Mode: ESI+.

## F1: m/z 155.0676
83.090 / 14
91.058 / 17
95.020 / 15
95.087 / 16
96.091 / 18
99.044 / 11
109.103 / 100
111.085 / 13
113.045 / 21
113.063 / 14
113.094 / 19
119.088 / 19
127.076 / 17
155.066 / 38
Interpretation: Ion formula probably C6H12NaO3+. The call may need more than this one scan. Some main peaks are unassigned, so the spectrum may be mixed. Retention 1.1 min.

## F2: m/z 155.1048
109.102 / 100 C8H13+ (loss of CH2O2)
110.079 / 8
110.104 / 12
113.941 / 8
137.090 / 26
142.937 / 3
Interpretation: Likely formula C9H14O2 ([M+H]+, ion C9H15O2+). This scan alone may not settle the call. Retention 1.7 min.

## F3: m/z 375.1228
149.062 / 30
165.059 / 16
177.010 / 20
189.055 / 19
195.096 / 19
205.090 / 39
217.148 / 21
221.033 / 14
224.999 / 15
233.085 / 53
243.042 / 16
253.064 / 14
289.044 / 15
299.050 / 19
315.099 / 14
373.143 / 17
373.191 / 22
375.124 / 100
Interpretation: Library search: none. No formula scored well. Retention 1.9 min.

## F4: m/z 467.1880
153.080 / 32
153.127 / 34
163.082 / 25
237.080 / 30
239.110 / 24 C9H19O7+
251.068 / 23
252.122 / 24
255.119 / 37
261.097 / 30
267.125 / 31 C14H19O5+
273.098 / 25 C12H17O7+
281.130 / 45
283.149 / 100 C13H24NaO5+
301.109 / 25
307.100 / 31
373.116 / 27 C16H21O10+ (loss of C5H11Na)
431.168 / 26
449.194 / 23
Interpretation: Ion formula probably C21H32NaO10+. Another ion of the same compound would help confirm this. Retention 2.5 min.

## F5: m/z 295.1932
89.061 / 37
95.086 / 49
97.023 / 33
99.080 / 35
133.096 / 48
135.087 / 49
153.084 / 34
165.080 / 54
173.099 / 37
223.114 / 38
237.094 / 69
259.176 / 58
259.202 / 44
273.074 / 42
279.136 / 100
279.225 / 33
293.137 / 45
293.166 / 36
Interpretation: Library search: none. No formula scored well. Low-mass fragments fit 95.086 C7H11+, 89.061 C4H9O2+. Often a marker: 89.061 (polyethylene glycol unit); isomers are possible. Retention 3.2 min.

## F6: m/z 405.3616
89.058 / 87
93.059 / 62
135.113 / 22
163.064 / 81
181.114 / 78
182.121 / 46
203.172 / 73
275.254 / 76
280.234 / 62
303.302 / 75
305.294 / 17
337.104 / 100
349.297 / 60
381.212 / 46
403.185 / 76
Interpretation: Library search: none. No formula scored well. Precursor loses C4H8 to 349.297. Low-mass fragments fit 89.058 C4H9O2+. Often a marker: 89.058 (polyethylene glycol unit); isomers are possible. Retention 9.4 min.

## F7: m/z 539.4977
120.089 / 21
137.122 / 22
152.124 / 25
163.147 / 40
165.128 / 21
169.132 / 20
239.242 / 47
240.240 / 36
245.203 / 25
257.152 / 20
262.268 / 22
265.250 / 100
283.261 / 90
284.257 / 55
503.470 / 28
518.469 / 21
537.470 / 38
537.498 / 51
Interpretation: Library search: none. No formula scored well. Retention 9.5 min.

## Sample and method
Species: Homo sapiens
Mass spectrometer: maXis
This injection: clinical group: deceased; extract: 80% methanol; method: reverse phase C18, positive ESI, maXis II; material: skin swab; treatment: decomposition of donor body outdoors
Project: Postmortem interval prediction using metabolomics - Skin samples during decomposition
